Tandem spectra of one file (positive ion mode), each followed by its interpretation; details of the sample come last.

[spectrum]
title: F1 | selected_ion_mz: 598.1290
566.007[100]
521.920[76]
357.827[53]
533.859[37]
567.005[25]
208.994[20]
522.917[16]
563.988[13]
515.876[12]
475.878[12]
Likely inorganic or metal-containing ion. It comes off at 5.0 min.

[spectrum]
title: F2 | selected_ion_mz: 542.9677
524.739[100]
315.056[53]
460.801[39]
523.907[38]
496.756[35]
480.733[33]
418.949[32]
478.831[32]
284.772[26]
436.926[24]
Likely inorganic or metal-containing ion. It comes off at 3.3 min.

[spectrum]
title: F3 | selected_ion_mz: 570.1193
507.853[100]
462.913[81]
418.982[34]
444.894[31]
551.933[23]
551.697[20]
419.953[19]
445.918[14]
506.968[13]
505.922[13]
Likely inorganic or metal-containing ion. It comes off at 3.1 min.

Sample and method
Organism or sample type: Fungi
Instrument: amaZon X
Preparation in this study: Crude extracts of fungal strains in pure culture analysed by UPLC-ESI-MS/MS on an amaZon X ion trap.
Run details: setting: root endosphere isolate; method: UPLC-ESI-MS/MS, amaZon X; material: crude extract of pure fungal culture
Data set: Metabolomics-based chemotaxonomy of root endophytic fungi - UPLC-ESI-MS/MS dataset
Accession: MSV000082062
